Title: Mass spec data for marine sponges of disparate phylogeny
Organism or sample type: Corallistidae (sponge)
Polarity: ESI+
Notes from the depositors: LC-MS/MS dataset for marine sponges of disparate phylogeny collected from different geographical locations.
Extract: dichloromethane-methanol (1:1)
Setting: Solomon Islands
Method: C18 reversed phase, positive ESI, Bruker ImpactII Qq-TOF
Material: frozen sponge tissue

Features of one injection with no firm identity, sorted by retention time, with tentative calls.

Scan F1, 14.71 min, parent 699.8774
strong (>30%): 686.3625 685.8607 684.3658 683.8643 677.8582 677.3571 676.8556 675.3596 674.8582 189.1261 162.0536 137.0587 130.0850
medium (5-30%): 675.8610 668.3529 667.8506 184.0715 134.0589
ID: Mass differences fit CH4O to 667.8506.

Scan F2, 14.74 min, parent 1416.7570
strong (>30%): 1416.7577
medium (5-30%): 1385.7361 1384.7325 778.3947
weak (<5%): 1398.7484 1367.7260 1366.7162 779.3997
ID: The ion is C66H106N13O21+. Likely class: Peptidomimetics.
Assigned peaks: m/z 1384.7325 C65H102N13O20+; m/z 1398.7484 C66H104N13O20+; m/z 1416.7577 C66H106N13O21+ precursor

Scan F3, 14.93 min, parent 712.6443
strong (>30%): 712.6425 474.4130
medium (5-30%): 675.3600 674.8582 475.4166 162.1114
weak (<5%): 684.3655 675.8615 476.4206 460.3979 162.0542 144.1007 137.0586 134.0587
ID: Candidate ion formulas, none certain: C43H86NO6+ (74% of fragment height). Under C43H86NO6+: peaks explained: 474.4130 C27H56NO5+, 162.1114 C7H16NO3+, 137.0586 C8H9O2+.

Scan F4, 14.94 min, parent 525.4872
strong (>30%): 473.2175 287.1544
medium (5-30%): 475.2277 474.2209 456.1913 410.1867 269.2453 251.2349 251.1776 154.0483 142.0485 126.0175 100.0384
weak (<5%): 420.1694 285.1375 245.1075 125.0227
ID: The ion is C33H65O4+. This scan alone may not settle the call. Some main peaks are unassigned, so the spectrum may be mixed.

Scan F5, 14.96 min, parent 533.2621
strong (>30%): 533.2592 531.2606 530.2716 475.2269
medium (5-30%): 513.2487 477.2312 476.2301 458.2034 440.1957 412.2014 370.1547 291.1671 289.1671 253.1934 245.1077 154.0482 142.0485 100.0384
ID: Tentative composition C29H43KNaO5+. Another ion of the same compound would help confirm this. Some main peaks are unassigned, so the spectrum may be mixed.

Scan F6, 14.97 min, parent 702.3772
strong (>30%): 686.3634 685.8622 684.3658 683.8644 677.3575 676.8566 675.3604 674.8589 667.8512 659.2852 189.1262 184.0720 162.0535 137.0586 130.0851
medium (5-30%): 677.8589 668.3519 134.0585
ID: Mass differences fit H2O to 684.3658, HCN to 675.3604.

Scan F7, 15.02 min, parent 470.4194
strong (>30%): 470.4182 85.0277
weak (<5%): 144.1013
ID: The ion is C28H56NO4+. Likely class: Fatty Acyls.
Assigned peaks: m/z 85.0277 C4H5O2+; m/z 144.1013 C7H14NO2+; m/z 470.4182 C28H56NO4+ precursor

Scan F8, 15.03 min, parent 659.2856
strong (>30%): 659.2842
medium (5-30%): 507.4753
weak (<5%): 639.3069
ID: Tentative composition C33H50NaO8P2+. Another ion of the same compound would help confirm this.
